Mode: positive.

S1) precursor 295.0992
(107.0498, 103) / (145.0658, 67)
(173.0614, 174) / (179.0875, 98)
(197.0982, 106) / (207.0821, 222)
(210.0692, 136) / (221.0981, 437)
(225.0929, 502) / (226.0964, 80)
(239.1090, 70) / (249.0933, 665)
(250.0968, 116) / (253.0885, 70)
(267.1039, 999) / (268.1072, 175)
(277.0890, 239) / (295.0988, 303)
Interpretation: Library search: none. No confident formula. Precursor loses H2O to 277.0890, CO to 267.1039, CH2O2 to 249.0933, C2H2O3 to 221.0981. Low-mass fragments fit 107.0498 C7H7O+. Observed at 3.7 min.

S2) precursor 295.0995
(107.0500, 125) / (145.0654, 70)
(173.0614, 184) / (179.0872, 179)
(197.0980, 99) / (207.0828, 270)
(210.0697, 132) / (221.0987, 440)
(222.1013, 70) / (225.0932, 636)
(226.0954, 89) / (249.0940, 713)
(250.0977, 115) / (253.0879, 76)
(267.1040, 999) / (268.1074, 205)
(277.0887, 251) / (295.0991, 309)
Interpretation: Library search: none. No confident formula. Precursor loses H2O to 277.0887, CO to 267.1040, CH2O2 to 249.0940, C2H2O3 to 221.0987. Low-mass fragments fit 107.0500 C7H7O+. Observed at 3.7 min.

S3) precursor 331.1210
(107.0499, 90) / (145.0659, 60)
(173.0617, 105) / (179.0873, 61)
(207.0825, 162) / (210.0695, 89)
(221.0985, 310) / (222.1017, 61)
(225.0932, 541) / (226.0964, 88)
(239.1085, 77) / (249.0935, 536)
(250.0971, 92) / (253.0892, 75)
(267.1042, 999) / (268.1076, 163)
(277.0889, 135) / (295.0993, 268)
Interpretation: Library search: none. No confident formula. Precursor loses 2 H2O to 295.0993, 3 H2O to 277.0889. Low-mass fragments fit 107.0499 C7H7O+. Observed at 3.8 min.

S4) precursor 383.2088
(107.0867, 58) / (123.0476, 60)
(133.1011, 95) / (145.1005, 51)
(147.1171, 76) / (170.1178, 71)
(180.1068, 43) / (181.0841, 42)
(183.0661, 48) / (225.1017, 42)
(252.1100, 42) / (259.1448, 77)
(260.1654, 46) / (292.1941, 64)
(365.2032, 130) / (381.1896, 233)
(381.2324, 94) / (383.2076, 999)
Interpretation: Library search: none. No confident formula. Low-mass fragments fit 170.1178 C9H16NO2+, 147.1171 C11H15+, 145.1005 C11H13+, 133.1011 C10H13+. Observed at 3.8 min.

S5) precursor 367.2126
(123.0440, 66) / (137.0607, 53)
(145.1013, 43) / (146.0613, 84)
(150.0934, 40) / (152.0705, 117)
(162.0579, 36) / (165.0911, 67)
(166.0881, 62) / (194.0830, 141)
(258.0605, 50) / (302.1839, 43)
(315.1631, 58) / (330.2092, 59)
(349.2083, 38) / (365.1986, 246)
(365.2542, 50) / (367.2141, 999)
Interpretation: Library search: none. No confident formula. Low-mass fragments fit 145.1013 C11H13+. Observed at 3.9 min.

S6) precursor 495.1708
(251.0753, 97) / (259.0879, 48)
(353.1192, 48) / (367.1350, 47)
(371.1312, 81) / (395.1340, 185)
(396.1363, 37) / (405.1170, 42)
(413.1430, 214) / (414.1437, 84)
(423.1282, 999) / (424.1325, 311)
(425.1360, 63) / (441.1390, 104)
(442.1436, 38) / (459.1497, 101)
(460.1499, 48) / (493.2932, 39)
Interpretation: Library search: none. Formula candidates: C23H32N2O6PS+ (score 0.12, explains 89%). Precursor loses 2 H2O to 459.1497, 3 H2O to 441.1390. Observed at 3.9 min.

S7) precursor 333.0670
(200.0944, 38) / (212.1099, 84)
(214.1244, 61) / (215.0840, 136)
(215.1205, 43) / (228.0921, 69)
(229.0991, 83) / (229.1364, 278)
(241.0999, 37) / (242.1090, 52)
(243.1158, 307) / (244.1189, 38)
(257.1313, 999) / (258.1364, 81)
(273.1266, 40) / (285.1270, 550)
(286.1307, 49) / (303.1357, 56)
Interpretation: Likely metal adduct ion. (p = 0.50). Observed at 4.0 min.

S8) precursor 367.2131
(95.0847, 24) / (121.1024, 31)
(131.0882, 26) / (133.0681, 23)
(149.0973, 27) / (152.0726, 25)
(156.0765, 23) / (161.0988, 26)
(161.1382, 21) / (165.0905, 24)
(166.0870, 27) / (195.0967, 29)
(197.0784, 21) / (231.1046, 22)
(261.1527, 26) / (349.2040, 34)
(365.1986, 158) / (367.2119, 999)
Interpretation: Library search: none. Formula candidates: C21H27N4O2+ (score 0.26, explains 44%). Precursor loses H2O to 349.2040. Low-mass fragments fit 166.0870 C9H12NO2+, 156.0765 C6H10N3O2+. Observed at 4.0 min.

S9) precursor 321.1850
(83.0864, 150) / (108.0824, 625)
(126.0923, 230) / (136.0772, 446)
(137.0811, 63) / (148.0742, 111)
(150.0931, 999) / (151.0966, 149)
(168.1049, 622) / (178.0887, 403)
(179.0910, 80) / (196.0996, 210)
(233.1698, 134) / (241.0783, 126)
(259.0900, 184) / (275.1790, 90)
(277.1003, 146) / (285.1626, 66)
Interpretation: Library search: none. No confident formula. Low-mass fragments fit 126.0923 C7H12NO+, 83.0864 C6H11+. Observed at 4.0 min.

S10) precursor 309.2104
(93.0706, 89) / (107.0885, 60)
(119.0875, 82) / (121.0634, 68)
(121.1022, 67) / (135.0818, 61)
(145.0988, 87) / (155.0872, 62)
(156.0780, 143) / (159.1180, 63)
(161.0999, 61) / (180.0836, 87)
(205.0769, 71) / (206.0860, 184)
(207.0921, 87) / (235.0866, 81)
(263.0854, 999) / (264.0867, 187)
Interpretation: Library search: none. No confident formula. Low-mass fragments fit 121.1022 C9H13+, 93.0706 C7H9+. Observed at 4.1 min.

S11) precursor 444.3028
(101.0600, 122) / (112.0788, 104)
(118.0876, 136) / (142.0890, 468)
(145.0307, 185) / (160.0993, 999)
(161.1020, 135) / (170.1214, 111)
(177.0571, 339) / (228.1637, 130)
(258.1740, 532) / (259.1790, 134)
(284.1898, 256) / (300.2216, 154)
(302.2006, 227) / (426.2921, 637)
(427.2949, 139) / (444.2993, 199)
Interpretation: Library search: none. No confident formula. Precursor loses H2O to 426.2921. Low-mass fragments fit 101.0600 C5H9O2+. Observed at 4.1 min.

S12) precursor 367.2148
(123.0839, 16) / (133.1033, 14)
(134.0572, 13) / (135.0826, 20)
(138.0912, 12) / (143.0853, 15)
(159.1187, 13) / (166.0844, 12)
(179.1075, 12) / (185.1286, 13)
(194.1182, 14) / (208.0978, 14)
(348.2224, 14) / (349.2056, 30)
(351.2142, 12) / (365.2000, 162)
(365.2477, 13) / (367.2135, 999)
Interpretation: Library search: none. Formula candidates: C19H32N2O3P+ (score 0.10, explains 56%). Precursor loses H2O to 349.2056. Low-mass fragments fit 143.0853 C11H11+. Observed at 4.2 min.

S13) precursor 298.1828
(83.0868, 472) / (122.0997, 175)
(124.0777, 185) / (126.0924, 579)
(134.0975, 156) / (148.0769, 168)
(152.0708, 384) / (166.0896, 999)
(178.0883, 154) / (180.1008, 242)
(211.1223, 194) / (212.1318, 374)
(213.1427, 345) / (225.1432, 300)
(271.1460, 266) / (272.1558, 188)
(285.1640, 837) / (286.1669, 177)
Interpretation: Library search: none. No confident formula. Low-mass fragments fit 152.0708 C8H10NO2+. Observed at 4.2 min.

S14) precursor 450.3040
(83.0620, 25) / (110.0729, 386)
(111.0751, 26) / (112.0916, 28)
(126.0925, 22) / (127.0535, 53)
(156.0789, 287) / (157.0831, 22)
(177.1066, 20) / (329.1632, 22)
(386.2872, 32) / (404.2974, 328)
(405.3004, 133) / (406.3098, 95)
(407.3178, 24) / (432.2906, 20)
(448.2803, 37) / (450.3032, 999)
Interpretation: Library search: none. Formula candidates: C26H44NO3S+ (score 0.74, explains 48%). The first would be C26H43NO3S as [M+H]+. If C26H44NO3S+: main product ions: 404.2974 C25H42NOS+, 386.2872 C25H40NS+, 127.0535 C10H7+. Observed at 4.2 min.

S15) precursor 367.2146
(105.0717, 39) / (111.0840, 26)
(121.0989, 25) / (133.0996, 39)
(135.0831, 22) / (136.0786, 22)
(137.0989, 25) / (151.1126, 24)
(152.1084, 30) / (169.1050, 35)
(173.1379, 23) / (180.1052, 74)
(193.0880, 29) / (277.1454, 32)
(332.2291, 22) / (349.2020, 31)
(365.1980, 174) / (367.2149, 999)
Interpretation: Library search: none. No confident formula. Low-mass fragments fit 151.1126 C10H15O+. Observed at 4.3 min.

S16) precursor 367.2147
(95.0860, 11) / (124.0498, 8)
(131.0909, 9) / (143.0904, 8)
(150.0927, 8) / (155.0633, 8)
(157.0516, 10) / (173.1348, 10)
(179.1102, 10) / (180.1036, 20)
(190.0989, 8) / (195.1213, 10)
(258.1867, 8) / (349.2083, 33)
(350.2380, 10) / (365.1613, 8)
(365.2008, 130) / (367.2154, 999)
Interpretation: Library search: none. No confident formula. Low-mass fragments fit 124.0498 C5H6N3O+, 95.0860 C7H11+. Observed at 4.3 min.

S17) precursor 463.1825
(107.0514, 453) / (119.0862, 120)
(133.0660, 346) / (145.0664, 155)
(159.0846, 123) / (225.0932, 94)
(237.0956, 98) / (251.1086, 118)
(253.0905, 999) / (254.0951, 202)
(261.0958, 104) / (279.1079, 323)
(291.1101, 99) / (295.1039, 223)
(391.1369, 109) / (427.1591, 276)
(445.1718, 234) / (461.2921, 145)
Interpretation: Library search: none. No confident formula. Precursor loses H2O to 445.1718. Low-mass fragments fit 119.0862 C9H11+. Observed at 4.5 min.

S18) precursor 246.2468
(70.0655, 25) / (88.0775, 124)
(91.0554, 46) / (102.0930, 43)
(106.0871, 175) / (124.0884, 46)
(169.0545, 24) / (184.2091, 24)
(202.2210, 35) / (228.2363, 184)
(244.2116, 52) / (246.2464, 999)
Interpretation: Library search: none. No confident formula. Precursor loses H2O to 228.2363. Observed at 4.6 min.

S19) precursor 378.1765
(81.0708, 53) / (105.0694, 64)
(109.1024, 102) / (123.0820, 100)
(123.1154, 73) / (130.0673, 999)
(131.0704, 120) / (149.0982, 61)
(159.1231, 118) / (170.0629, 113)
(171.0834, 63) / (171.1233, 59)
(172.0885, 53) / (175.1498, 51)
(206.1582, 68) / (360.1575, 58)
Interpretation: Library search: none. No confident formula. Low-mass fragments fit 171.1233 C7H15N4O+, 105.0694 C8H9+, 81.0708 C6H9+. Observed at 5.0 min.

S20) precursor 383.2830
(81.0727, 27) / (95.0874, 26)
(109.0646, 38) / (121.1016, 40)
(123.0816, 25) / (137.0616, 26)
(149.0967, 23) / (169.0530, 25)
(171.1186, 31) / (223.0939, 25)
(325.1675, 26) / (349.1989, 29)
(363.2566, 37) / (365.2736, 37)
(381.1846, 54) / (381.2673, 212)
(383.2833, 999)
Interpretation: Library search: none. Formula candidates: C20H39N4OS+ (score 0.09, explains 55%). Precursor loses H2O to 365.2736. Low-mass fragments fit 149.0967 C10H13O+, 121.1016 C9H13+. Observed at 5.0 min.

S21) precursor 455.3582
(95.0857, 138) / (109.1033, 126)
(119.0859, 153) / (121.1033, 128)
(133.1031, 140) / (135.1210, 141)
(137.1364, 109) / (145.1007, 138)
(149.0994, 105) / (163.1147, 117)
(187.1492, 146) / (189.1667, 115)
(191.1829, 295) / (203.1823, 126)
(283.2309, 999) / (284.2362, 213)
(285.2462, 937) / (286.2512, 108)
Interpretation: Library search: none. No confident formula. Low-mass fragments fit 145.1007 C11H13+, 119.0859 C9H11+, 95.0857 C7H11+. Observed at 5.8 min.

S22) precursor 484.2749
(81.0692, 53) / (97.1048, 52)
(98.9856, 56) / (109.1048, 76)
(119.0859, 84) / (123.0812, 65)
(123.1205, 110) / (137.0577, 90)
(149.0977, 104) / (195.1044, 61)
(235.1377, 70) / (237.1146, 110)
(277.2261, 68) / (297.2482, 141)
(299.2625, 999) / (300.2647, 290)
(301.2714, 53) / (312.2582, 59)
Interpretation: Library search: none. No confident formula. Low-mass fragments fit 123.0812 C8H11O+, 119.0859 C9H11+, 81.0692 C6H9+. Observed at 5.9 min.

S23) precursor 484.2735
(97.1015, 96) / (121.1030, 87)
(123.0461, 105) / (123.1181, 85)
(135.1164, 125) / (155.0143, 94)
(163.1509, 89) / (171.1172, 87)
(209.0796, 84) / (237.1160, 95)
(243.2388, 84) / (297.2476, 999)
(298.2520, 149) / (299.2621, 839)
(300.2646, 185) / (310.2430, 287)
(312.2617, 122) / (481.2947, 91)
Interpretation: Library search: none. No confident formula. Low-mass fragments fit 171.1172 C13H15+, 135.1164 C10H15+, 97.1015 C7H13+. Observed at 5.9 min.

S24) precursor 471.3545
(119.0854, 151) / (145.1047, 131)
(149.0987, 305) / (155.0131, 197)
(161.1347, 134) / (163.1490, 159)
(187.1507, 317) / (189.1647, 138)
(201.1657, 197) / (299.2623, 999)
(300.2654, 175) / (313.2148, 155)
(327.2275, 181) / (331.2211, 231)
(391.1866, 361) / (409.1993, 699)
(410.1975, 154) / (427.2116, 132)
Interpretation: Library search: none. No confident formula. Low-mass fragments fit 163.1490 C12H19+, 119.0854 C9H11+. Observed at 6.4 min.

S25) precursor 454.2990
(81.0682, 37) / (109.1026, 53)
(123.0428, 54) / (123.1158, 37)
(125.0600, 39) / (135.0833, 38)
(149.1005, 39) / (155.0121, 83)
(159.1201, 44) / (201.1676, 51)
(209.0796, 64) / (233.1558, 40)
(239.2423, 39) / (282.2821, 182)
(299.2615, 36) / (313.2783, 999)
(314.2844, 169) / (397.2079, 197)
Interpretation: Tentative composition C25H44NO4S+. (p = 0.53). Observed at 6.4 min.
Assigned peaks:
m/z 201.1676 C12H25S+
m/z 159.1201 C9H19S+

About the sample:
Organism: Ceratotherium simum simum
MS platform: maXis
Preparation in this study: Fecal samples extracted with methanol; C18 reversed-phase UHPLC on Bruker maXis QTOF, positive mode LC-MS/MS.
Extract: methanol
Material: feces
Method: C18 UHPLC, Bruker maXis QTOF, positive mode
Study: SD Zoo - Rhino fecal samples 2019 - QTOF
Tags: rhino, transition, fecal metabolome
